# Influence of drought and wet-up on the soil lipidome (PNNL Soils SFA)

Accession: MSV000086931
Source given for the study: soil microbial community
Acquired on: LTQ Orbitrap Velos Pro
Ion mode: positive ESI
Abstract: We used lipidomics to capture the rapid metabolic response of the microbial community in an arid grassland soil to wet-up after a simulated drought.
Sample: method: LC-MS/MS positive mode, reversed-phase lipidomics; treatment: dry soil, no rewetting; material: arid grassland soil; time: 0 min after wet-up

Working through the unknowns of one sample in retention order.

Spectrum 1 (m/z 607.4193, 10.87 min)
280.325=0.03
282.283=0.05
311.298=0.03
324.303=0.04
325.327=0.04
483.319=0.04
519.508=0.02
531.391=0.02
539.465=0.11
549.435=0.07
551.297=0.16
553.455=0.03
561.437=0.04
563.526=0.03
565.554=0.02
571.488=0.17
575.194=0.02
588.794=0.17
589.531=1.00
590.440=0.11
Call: Ion formula probably C35H59O8+. A better scan would help confirm this. Much of the strong signal is not assigned to this ion.

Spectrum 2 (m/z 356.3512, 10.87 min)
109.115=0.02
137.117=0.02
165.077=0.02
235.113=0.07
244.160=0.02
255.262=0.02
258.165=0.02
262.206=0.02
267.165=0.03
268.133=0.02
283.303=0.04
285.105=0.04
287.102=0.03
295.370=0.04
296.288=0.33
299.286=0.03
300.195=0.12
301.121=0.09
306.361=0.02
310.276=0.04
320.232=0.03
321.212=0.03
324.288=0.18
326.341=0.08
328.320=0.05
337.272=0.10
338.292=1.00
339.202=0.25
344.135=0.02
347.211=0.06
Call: Ion formula probably C22H46NO2+.

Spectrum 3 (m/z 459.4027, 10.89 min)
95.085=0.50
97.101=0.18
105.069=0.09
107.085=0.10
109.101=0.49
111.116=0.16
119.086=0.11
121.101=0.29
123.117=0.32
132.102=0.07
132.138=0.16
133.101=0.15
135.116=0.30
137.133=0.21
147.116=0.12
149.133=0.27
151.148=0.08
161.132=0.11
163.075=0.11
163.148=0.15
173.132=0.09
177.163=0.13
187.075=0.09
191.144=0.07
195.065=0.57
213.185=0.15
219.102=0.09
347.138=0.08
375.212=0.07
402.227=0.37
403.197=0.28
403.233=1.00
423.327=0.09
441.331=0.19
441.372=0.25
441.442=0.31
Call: Ion formula probably C27H55O5+. A better scan would help confirm this. (p = 0.77).
Peaks: m/z 213.185 C13H25O2+; m/z 177.163 C13H21+; m/z 173.132 C13H17+; m/z 163.148 C12H19+; m/z 161.132 C12H17+; m/z 151.148 C11H19+; m/z 149.133 C11H17+; m/z 147.116 C11H15+; m/z 137.133 C10H17+; m/z 135.116 C10H15+; m/z 133.101 C10H13+; m/z 123.117 C9H15+; m/z 121.101 C9H13+; m/z 119.086 C9H11+; m/z 111.116 C8H15+; m/z 109.101 C8H13+; m/z 107.085 C8H11+; m/z 105.069 C8H9+; m/z 97.101 C7H13+; m/z 95.085 C7H11+

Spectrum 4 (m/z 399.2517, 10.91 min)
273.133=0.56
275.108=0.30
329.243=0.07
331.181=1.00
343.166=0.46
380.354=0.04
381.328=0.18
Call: Ion formula C25H35O4+; adduct and structure open. A better scan would help confirm this. Much of the strong signal is not assigned to this ion.

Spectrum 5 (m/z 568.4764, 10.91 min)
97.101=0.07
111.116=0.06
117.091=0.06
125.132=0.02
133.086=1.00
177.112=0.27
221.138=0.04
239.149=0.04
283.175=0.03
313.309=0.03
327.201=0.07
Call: Tentatively CCCCCCCCCCCCCCCCOCCOCCOCCOCCOCCOCCOCCO or a related isomer (C30H62O8, [M+NH4]+). Class: Organooxygen compounds. (p = 0.64).
Peaks: m/z 327.201 C14H31O8+; m/z 117.091 C6H13O2+; m/z 111.116 C8H15+; m/z 97.101 C7H13+
Structure candidates for C30H62O8 [M+NH4]+, most likely first: CCCCCCCCCCCCCCCCOCCOCCOCCOCCOCCOCCOCCO, p=0.64; not listed, p=0.36

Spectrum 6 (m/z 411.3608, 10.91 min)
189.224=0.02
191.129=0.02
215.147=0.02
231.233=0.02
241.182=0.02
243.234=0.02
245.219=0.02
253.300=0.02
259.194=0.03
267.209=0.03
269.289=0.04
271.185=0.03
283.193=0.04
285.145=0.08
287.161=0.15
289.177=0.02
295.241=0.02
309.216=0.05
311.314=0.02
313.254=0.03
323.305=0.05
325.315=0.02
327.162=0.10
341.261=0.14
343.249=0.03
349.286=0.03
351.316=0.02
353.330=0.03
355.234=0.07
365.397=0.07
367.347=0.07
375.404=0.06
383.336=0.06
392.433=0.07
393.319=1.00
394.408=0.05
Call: Ion formula probably C29H47O+. A better scan would help confirm this. Much of the strong signal is not assigned to this ion.

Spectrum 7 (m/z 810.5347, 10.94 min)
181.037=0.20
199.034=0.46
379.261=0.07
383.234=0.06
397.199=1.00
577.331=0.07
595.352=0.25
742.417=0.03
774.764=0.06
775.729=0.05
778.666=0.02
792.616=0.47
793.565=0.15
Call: Ion formula C44H76NO12+; adduct and structure open. A better scan would help confirm this.

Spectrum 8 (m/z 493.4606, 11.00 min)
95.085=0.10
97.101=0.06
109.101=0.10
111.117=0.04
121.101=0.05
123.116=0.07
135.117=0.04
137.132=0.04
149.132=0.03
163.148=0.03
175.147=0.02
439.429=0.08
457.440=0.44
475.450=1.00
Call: Ion formula probably C32H61O3+. Class: Fatty Acyls. (p = 0.89).
Peaks: m/z 475.450 C32H59O2+ loss of H2O; m/z 457.440 C32H57O+ loss of 2 H2O; m/z 439.429 C32H55+ loss of 3 H2O; m/z 135.117 C10H15+; m/z 123.116 C9H15+; m/z 121.101 C9H13+; m/z 111.117 C8H15+; m/z 109.101 C8H13+; m/z 97.101 C7H13+; m/z 95.085 C7H11+
